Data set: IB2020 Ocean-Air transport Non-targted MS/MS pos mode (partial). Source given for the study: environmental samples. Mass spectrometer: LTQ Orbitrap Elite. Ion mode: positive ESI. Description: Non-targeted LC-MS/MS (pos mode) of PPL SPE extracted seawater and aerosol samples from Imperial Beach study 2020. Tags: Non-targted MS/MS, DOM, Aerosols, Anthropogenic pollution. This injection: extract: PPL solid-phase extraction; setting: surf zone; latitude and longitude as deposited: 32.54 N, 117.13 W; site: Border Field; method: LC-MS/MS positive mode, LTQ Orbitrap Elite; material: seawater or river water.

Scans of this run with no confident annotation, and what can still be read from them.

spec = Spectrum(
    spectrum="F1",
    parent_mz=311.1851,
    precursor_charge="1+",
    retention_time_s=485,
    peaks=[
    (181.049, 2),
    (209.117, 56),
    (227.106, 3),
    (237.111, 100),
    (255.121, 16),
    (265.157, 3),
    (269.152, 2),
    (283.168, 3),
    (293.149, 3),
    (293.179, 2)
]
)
Assigned ions: 255.121 C13H19O5+, 237.111 C13H17O4+, 209.117 C12H17O3+. C17H27O5+; most likely C17H26O5 as [M+H]+. No structure assigned.

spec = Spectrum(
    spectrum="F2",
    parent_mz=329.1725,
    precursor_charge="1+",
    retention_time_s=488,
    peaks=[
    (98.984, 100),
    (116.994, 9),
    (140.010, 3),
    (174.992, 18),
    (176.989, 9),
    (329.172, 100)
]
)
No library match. Ranked ion formulas (unconfirmed): C13H30O7P+ 0.31; C18H26NaO4+ 0.10.

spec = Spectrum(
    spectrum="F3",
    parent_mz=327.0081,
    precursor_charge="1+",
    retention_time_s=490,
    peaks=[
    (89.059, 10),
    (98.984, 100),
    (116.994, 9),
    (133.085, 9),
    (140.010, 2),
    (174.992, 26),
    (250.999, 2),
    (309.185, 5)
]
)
Tentative composition C9H19Cl3O4P+. Likely class: Organic phosphoric acids and derivatives.
Chance of each structure for C9H18Cl3O4P [M+H]+: Tris(1-chloro-2-propyl)phosphate, CC(CCl)OP(=O)(OC(C)CCl)OC(C)CCl (30%) | Tris(2-chloropropyl) phosphate, CC(Cl)COP(=O)(OCC(C)Cl)OCC(C)Cl (4%) | none of these (66%)

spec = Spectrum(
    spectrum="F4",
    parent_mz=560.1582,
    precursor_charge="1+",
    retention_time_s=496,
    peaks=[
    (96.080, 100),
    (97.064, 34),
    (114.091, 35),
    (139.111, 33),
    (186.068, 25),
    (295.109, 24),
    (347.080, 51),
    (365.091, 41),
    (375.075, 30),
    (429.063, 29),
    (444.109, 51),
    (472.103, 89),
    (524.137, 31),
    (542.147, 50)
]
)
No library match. Ranked ion formulas (unconfirmed): C30H27ClN3O6+ 0.15. Low-mass fragments fit 114.091 C6H12NO+, 97.064 C6H9O+, 96.080 C6H10N+.

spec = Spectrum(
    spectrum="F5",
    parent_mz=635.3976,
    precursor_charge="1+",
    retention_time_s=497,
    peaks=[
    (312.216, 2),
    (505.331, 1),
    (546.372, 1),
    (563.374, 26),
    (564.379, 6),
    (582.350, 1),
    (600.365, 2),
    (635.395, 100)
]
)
C30H60NaO12+; most likely C30H60O12 as [M+Na]+. No structure assigned. This ion alone may not settle the call.

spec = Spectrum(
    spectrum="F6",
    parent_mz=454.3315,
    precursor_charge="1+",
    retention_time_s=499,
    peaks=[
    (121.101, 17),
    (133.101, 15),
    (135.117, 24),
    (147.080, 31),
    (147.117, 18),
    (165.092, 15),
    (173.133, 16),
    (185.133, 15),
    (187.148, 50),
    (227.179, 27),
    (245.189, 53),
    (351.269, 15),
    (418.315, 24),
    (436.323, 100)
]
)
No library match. No confident formula. Low-mass fragments fit 135.117 C10H15+, 121.101 C9H13+.

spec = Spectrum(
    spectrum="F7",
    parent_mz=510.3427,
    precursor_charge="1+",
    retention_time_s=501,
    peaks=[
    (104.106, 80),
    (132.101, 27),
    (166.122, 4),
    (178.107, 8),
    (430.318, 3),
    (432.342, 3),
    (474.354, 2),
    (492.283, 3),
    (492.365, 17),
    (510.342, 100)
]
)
Fragments: 178.107 C7H16NO4+, 166.122 C10H16NO+, 132.101 C6H14NO2+, 104.106 C5H14NO+. [M+H]+ of C28H47NO7; probably LDGCC 18:4, CCC=CCC=CCC=CCC=CCCCCC(=O)OCC(O)COC(OCC[N+](C)(C)C)C(=O)[O-] or a near isomer. Likely class: Fatty Acyls.
Chance of each structure for C28H47NO7 [M+H]+: LDGCC 18:4, CCC=CCC=CCC=CCC=CCCCCC(=O)OCC(O)COC(OCC[N+](C)(C)C)C(=O)[O-] (74%) | none of these (26%)

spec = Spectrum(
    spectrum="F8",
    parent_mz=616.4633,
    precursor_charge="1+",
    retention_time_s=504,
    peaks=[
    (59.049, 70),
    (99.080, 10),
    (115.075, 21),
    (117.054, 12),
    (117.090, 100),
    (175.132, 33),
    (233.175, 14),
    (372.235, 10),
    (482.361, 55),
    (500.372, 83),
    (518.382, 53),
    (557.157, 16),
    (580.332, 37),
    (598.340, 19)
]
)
Assigned ions: 175.132 C9H19O3+, 117.090 C6H13O2+, 59.049 C3H7O+. [M+NH4]+ of C30H62O11, probably PPG (10), CC(O)COC(C)COC(C)COC(C)COC(C)COC(C)COC(C)COC(C)COC(C)COC(C)CO.

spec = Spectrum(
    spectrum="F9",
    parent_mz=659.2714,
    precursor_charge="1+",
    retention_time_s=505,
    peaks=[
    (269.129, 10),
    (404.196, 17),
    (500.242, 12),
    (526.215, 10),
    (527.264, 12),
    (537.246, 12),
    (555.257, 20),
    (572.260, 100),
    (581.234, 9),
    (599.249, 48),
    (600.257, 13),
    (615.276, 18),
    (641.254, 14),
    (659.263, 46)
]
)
Assigned ions: 527.264 C31H35N4O4+, 526.215 C27H32N3O8+, 500.242 C31H34NO5+. Tentative composition C35H39N4O9+.

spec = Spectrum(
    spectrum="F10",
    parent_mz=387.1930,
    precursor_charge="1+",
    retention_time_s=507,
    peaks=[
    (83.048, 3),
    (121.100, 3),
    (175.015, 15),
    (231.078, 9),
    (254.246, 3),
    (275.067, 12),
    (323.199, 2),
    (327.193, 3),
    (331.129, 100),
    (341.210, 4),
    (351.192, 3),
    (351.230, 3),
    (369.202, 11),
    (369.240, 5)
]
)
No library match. Ranked ion formulas (unconfirmed): C19H32O6P+ 0.50. Mass differences fit C4H8 to 331.129.

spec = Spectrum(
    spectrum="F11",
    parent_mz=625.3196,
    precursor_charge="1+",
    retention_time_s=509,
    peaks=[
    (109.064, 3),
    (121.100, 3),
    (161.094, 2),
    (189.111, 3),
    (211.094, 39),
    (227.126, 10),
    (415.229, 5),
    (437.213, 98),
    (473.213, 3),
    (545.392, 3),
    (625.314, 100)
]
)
Fragments: 437.213 C21H34NaO8+, 211.094 C9H16NaO4+. Tentative composition C30H50NaO12+.

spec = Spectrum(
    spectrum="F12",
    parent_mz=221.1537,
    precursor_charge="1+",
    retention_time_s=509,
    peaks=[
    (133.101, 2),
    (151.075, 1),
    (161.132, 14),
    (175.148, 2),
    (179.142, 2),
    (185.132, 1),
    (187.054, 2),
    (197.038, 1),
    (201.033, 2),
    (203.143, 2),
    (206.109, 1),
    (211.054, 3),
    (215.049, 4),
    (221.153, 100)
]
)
Peaks explained: 203.143 C14H19O+, 161.132 C12H17+, 133.101 C10H13+. C14H21O2+; most likely C14H20O2 as [M+H]+. No structure assigned.

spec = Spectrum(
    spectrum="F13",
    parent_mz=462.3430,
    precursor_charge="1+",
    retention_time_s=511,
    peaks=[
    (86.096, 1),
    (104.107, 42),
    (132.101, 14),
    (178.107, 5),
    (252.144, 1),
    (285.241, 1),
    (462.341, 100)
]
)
Peaks explained: 178.107 C7H16NO4+, 132.101 C6H14NO2+, 104.107 C5H14NO+. [M+H]+ of C24H47NO7; a weak lead is LDGCC 14:0, CCCCCCCCCCCCCC(=O)OCC(O)COC(OCC[N+](C)(C)C)C(=O)[O-] or something close to it.
Chance of each structure for C24H47NO7 [M+H]+: LDGCC 14:0, CCCCCCCCCCCCCC(=O)OCC(O)COC(OCC[N+](C)(C)C)C(=O)[O-] (63%) | none of these (37%)

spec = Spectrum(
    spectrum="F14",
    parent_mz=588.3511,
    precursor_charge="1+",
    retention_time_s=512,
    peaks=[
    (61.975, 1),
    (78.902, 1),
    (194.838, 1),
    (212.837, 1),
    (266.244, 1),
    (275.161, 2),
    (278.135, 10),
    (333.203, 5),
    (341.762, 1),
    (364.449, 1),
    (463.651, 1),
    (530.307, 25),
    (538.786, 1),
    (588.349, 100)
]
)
Fragment formulas: 530.307 C28H45NNaO7+, 278.135 C13H21NNaO4+. Tentative composition C31H51NNaO8+.

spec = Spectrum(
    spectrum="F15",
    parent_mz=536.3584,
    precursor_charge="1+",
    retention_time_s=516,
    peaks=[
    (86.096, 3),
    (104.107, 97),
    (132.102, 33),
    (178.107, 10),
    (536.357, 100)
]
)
Tentative composition C30H50NO7+. This ion alone may not settle the call.
